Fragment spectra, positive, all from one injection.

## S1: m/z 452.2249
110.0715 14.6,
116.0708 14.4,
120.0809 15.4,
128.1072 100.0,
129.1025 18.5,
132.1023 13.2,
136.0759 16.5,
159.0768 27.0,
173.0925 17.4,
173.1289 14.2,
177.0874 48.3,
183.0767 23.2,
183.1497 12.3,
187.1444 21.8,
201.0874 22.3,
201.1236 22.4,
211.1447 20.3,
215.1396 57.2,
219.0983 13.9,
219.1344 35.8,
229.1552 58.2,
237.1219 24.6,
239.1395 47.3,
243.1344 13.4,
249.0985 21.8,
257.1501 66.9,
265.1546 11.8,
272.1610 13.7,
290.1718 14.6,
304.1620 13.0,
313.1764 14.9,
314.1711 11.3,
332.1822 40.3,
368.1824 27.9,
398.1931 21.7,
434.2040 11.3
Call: Tentative composition C18H34N3O10+. Retention time: 1.2 min.
Fragment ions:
- 110.0715 = C5H8N3+
- 116.0708 = C5H10NO2+
- 128.1072 = C7H14NO+
- 132.1023 = C6H14NO2+
- 159.0768 = C6H11N2O3+
- 173.0925 = C7H13N2O3+
- 173.1289 = C8H17N2O2+
- 177.0874 = C6H13N2O4+
- 183.0767 = C8H11N2O3+
- 183.1497 = C10H19N2O+
- 187.1444 = C9H19N2O2+
- 201.0874 = C8H13N2O4+
- 201.1236 = C9H17N2O3+
- 211.1447 = C11H19N2O2+
- 215.1396 = C10H19N2O3+
- 219.0983 = C8H15N2O5+
- 219.1344 = C9H19N2O4+
- 229.1552 = C11H21N2O3+
- 239.1395 = C12H19N2O3+
- 243.1344 = C11H19N2O4+
- 257.1501 = C12H21N2O4+
- 272.1610 = C12H22N3O4+
- 290.1718 = C12H24N3O5+
- 313.1764 = C15H25N2O5+
- 314.1711 = C14H24N3O5+
- 332.1822 = C14H26N3O6+
- 368.1824 = C17H26N3O6+ (loss of CH8O4)
- 398.1931 = C18H28N3O7+ (loss of 3 H2O)

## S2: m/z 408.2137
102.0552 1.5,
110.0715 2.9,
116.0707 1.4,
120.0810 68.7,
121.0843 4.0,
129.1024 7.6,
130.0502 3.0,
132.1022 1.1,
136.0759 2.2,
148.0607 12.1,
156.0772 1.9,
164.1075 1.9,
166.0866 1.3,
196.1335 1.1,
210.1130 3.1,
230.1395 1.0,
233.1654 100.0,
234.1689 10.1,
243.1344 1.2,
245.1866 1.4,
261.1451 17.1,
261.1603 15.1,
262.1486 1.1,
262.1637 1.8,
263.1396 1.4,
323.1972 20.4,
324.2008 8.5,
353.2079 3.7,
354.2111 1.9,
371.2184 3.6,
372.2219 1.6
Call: [M+H]+ of C20H29N3O6; a weak lead is Phe-Leu-Glu, CC(C)CC(NC(=O)C(N)Cc1ccccc1)C(=O)NC(CCC(=O)O)C(=O)O or something close to it. Retention time: 2.1 min.
Ranked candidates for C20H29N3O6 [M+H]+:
- Phe-Leu-Glu, CC(C)CC(NC(=O)C(N)Cc1ccccc1)C(=O)NC(CCC(=O)O)C(=O)O 16%
- Phe-Ile-Glu, CCC(C)C(NC(=O)C(N)Cc1ccccc1)C(=O)NC(CCC(=O)O)C(=O)O 11%
- Ile-Phe-Glu, CCC(C)C(N)C(=O)NC(Cc1ccccc1)C(=O)NC(CCC(=O)O)C(=O)O 3%
- other 70%
Fragment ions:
- 148.0607 = C5H10NO4+
- 233.1654 = C14H21N2O+
- 261.1451 = C11H21N2O5+
- 261.1603 = C15H21N2O2+
- 323.1972 = C17H27N2O4+ (loss of C3H3NO2)

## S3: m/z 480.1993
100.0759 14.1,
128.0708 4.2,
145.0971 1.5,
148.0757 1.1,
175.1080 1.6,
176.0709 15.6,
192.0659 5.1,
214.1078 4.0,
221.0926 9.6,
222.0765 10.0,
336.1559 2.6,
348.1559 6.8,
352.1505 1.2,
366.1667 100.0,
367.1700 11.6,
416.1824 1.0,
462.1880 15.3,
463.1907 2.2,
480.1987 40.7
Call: Formula candidates: C22H30N3O9+ 0.11. Precursor loses H2O to 462.1880. By mass alone: 100.0759 C5H10NO+. Retention time: 4.4 min.

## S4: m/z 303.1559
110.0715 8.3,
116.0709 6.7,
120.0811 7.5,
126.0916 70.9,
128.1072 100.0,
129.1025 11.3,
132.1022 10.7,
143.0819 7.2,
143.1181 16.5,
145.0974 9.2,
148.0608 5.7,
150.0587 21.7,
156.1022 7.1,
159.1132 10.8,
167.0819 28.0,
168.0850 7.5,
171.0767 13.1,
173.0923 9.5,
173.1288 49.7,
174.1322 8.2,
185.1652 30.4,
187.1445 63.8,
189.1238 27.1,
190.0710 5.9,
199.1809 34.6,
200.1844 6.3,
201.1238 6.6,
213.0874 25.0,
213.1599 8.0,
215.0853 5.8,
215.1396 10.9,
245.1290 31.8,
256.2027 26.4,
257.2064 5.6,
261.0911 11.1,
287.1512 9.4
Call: Tentative composition C13H23N2O6+. Retention time: 1.1 min.
Fragment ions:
- 116.0709 = C5H10NO2+
- 126.0916 = C7H12NO+
- 128.1072 = C7H14NO+
- 132.1022 = C6H14NO2+
- 143.0819 = C6H11N2O2+
- 143.1181 = C7H15N2O+
- 145.0974 = C6H13N2O2+
- 148.0608 = C5H10NO4+
- 156.1022 = C8H14NO2+
- 159.1132 = C7H15N2O2+
- 167.0819 = C8H11N2O2+
- 171.0767 = C7H11N2O3+
- 173.0923 = C7H13N2O3+
- 173.1288 = C8H17N2O2+
- 185.1652 = C10H21N2O+
- 187.1445 = C9H19N2O2+
- 189.1238 = C8H17N2O3+
- 190.0710 = C7H12NO5+
- 201.1238 = C9H17N2O3+
- 213.0874 = C9H13N2O4+ (loss of C4H10O2)
- 213.1599 = C11H21N2O2+ (loss of C2H2O4)
- 215.1396 = C10H19N2O3+ (loss of C3H4O3)

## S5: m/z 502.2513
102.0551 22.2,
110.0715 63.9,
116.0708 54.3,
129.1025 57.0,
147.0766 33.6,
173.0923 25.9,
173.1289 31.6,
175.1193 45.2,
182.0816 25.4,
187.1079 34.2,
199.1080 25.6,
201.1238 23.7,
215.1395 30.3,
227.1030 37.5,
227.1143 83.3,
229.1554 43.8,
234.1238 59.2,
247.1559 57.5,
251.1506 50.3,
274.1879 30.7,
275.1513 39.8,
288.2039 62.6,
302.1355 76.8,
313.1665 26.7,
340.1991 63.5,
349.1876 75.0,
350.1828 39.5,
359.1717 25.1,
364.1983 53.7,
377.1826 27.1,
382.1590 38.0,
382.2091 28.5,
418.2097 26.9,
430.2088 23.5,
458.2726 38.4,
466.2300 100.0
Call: Formula candidates: C21H36N5O9+ 0.16. Precursor loses 2 H2O to 466.2300, C6H10O5 to 340.1991. By mass alone: 173.1289 C8H17N2O2+, 173.0923 C7H13N2O3+, 147.0766 C5H11N2O3+, 116.0708 C5H10NO2+, 110.0715 C5H8N3+, 102.0551 C4H8NO2+. Often a marker: 110.0715 (histidine immonium); isomers are possible. Retention time: 0.7 min.

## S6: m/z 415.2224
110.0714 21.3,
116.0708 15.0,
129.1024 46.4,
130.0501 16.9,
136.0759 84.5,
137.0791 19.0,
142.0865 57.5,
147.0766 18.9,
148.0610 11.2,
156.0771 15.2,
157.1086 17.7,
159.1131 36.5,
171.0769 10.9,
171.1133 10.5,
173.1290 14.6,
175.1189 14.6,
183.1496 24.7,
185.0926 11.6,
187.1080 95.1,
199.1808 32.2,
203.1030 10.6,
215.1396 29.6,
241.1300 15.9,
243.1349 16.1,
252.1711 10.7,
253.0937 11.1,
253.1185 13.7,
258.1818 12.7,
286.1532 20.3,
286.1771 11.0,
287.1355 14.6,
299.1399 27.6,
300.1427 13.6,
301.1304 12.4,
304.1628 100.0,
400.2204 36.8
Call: By mass alone: 173.1290 C8H17N2O2+, 171.1133 C8H15N2O2+, 171.0769 C7H11N2O3+, 159.1131 C7H15N2O2+, 157.1086 C6H13N4O+, 156.0771 C6H10N3O2+, 147.0766 C5H11N2O3+, 142.0865 C7H12NO2+, 130.0501 C5H8NO3+, 116.0708 C5H10NO2+, 110.0714 C5H8N3+. Often a marker: 110.0714 (histidine immonium); isomers are possible. Retention time: 1.1 min.

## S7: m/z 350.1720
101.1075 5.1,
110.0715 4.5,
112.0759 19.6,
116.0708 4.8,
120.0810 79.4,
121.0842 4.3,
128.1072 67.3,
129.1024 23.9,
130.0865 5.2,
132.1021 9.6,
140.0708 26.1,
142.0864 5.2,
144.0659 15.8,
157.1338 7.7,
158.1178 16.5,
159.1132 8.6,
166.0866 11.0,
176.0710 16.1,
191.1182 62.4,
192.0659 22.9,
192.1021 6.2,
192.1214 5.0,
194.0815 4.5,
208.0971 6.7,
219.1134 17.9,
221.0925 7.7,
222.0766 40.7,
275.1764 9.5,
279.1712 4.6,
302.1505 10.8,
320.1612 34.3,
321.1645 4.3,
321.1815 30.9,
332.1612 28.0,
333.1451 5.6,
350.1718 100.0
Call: Ion C17H24N3O5+, likely [M+H]+ of C17H23N3O5; structure open. Retention time: 3.2 min.
Fragment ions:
- 101.1075 = C5H13N2+
- 110.0715 = C5H8N3+
- 112.0759 = C6H10NO+
- 116.0708 = C5H10NO2+
- 128.1072 = C7H14NO+
- 130.0865 = C6H12NO2+
- 132.1021 = C6H14NO2+
- 140.0708 = C7H10NO2+
- 142.0864 = C7H12NO2+
- 144.0659 = C6H10NO3+
- 157.1338 = C8H17N2O+
- 158.1178 = C8H16NO2+
- 159.1132 = C7H15N2O2+
- 166.0866 = C9H12NO2+
- 176.0710 = C10H10NO2+
- 191.1182 = C11H15N2O+
- 192.0659 = C10H10NO3+
- 192.1021 = C11H14NO2+
- 194.0815 = C10H12NO3+
- 208.0971 = C11H14NO3+
- 219.1134 = C12H15N2O2+
- 221.0925 = C11H13N2O3+
- 222.0766 = C11H12NO4+
- 275.1764 = C16H23N2O2+ (loss of CHNO3)
- 279.1712 = C15H23N2O3+ (loss of C2HNO2)
- 302.1505 = C16H20N3O3+ (loss of CH4O2)
- 320.1612 = C16H22N3O4+ (loss of CH2O)
- 332.1612 = C17H22N3O4+ (loss of H2O)
- 333.1451 = C17H21N2O5+ (loss of NH3)
- 350.1718 = precursor

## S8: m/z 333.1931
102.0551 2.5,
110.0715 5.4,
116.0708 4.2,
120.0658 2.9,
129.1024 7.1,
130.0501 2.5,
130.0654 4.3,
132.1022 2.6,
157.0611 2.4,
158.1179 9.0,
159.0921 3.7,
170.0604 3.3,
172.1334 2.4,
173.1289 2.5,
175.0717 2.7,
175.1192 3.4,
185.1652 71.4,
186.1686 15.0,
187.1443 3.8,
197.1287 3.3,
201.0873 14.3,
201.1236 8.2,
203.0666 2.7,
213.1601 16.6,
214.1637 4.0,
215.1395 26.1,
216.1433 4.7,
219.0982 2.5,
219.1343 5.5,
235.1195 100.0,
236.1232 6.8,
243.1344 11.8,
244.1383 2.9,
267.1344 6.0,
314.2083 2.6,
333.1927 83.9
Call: By mass alone: 158.1179 C8H16NO2+, 110.0715 C5H8N3+. Retention time: 0.6 min.

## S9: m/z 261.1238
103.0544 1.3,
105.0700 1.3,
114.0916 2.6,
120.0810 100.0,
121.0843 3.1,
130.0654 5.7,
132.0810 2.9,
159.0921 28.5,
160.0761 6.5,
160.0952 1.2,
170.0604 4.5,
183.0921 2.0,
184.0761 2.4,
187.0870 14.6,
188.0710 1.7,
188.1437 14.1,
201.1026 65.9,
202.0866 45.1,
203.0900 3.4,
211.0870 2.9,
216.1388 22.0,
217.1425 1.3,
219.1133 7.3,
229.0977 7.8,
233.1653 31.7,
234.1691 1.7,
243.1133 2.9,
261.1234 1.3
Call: [M+H]+ of C14H16N2O3; best candidate, uncertain: methyl (2S)-2-acetamido-3-(1H-indol-3-yl)propanoate, COC(=O)C(Cc1c[nH]c2ccccc12)NC(C)=O. Retention time: 3.7 min.
Ranked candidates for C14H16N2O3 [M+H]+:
- methyl (2S)-2-acetamido-3-(1H-indol-3-yl)propanoate, COC(=O)C(Cc1c[nH]c2ccccc12)NC(C)=O 62%
- N-acetyl-N-[2-(5-hydroxy-1H-indol-3-yl)ethyl]acetamide, CC(=O)N(CCc1c[nH]c2ccc(O)cc12)C(C)=O 6%
- other 32%
Fragment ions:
- 130.0654 = C9H8N+
- 159.0921 = C10H11N2+
- 160.0761 = C10H10NO+
- 170.0604 = C11H8NO+ (loss of C3H9NO2)
- 187.0870 = C11H11N2O+ (loss of C3H6O2)
- 201.1026 = C12H13N2O+ (loss of C2H4O2)
- 202.0866 = C12H12NO2+ (loss of C2H5NO)
- 219.1133 = C12H15N2O2+ (loss of C2H2O)
- 229.0977 = C13H13N2O2+ (loss of CH4O)
- 261.1234 = precursor

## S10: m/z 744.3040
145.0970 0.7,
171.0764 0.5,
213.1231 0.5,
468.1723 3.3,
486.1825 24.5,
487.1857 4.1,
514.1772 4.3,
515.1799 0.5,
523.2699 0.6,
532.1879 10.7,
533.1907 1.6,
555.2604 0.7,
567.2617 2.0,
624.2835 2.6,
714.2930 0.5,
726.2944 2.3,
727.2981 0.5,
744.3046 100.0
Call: No confident match or formula. Retention time: 4.8 min.

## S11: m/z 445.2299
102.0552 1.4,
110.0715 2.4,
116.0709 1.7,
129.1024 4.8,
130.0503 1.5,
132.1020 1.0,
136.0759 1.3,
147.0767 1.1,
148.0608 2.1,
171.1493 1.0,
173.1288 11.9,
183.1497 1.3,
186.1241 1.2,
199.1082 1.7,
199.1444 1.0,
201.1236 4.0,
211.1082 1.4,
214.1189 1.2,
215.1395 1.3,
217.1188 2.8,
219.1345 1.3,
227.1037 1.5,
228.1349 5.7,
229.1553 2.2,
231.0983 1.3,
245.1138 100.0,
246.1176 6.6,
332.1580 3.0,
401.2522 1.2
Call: Ion C19H33N4O8+, likely [M+H]+ of C19H32N4O8; structure open. Retention time: 1.5 min.
Fragment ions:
- 173.1288 = C8H17N2O2+
- 228.1349 = C10H18N3O3+
- 245.1138 = C10H17N2O5+

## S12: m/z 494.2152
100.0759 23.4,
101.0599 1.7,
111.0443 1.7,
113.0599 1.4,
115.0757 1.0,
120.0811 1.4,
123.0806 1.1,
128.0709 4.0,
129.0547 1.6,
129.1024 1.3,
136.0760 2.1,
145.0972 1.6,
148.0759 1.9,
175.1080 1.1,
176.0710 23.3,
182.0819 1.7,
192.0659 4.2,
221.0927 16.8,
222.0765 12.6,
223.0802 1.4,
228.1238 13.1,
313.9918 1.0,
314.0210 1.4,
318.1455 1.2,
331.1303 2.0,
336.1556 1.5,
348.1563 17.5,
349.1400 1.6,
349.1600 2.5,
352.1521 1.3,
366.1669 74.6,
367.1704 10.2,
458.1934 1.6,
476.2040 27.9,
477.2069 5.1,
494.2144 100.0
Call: Formula candidates: C23H32N3O9+ 0.13. Precursor loses H2O to 476.2040, C6H10O4 to 348.1563. By mass alone: 128.0709 C6H10NO2+, 100.0759 C5H10NO+. Retention time: 4.5 min.

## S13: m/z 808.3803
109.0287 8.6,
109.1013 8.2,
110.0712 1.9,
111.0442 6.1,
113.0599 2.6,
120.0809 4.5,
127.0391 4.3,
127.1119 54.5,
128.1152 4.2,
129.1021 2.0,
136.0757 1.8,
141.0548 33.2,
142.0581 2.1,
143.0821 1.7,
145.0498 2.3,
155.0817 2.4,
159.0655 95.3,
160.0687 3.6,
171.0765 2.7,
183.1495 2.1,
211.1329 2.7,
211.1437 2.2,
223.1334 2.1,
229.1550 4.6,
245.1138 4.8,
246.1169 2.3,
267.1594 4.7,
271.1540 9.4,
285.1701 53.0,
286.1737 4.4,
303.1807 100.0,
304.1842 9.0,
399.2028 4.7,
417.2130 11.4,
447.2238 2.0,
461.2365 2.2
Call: By mass alone: 159.0655 C7H11O4+, 141.0548 C7H9O3+, 127.1119 C8H15O+, 111.0442 C6H7O2+, 109.1013 C8H13+, 109.0287 C6H5O2+. Retention time: 3.5 min.

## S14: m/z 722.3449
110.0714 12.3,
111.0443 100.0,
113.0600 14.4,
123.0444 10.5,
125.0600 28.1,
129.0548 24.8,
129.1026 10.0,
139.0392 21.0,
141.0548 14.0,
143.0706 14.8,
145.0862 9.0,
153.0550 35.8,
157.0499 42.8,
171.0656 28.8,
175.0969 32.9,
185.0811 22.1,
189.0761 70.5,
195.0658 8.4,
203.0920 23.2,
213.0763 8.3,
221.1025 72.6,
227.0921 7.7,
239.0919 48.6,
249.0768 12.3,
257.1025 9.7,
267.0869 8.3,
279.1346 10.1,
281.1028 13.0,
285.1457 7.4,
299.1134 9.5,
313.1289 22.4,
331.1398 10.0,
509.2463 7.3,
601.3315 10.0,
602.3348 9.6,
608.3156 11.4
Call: Formula candidates: C29H56NO19+ 0.65. Under C29H56NO19+: assigned ions: 509.2463 C19H41O15+, 331.1398 C15H23O8+, 313.1289 C15H21O7+, 299.1134 C14H19O7+, 281.1028 C14H17O6+, 267.0869 C13H15O6+, 257.1025 C12H17O6+, 249.0768 C13H13O5+, 239.0919 C12H15O5+, 227.0921 C11H15O5+, 221.1025 C9H17O6+, 213.0763 C10H13O5+, 203.0920 C9H15O5+, 195.0658 C10H11O4+, 189.0761 C8H13O5+, 185.0811 C9H13O4+, 175.0969 C8H15O4+, 171.0656 C8H11O4+, 157.0499 C7H9O4+, 153.0550 C8H9O3+, 145.0862 C7H13O3+, 143.0706 C7H11O3+, 141.0548 C7H9O3+, 139.0392 C7H7O3+, 129.0548 C6H9O3+, 125.0600 C7H9O2+, 123.0444 C7H7O2+, 113.0600 C6H9O2+, 111.0443 C6H7O2+. Retention time: 1.6 min.

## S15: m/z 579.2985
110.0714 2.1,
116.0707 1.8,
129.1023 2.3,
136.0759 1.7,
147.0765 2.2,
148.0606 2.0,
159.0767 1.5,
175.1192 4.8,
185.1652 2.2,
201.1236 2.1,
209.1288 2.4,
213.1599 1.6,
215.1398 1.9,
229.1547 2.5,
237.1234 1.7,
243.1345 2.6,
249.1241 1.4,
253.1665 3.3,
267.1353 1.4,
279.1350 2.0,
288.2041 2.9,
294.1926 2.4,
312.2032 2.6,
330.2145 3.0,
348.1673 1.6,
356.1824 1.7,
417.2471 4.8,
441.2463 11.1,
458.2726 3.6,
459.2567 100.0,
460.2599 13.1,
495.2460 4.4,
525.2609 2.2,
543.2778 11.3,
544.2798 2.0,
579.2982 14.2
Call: Precursor loses 2 H2O to 543.2778. Retention time: 0.7 min.

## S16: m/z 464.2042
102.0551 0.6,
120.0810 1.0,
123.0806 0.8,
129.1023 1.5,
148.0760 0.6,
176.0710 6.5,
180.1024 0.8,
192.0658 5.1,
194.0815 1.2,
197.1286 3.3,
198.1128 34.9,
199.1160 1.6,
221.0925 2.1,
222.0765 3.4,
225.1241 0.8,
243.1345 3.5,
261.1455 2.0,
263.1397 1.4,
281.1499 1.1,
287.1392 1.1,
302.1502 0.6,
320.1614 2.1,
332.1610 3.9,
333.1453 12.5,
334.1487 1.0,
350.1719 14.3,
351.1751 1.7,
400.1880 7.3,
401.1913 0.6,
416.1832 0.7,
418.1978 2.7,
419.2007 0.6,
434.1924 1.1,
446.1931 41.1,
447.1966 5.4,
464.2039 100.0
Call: Formula candidates: C22H30N3O8+ 0.35. Precursor loses H2O to 446.1931, CH2O2 + H2O to 400.1880. Retention time: 4.3 min.

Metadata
Species: Mycobacterium sp. OK887
Mass spectrometer: Q Exactive
Extract: methanol-water (1:1)
Method: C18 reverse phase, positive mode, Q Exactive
Material: culture supernatant
Strain: Mycobacterium sp. OK887
Medium: R2A
Data set: Populus trees 153 microbial isolates
Tags: Populus tree, Plant-microbiome
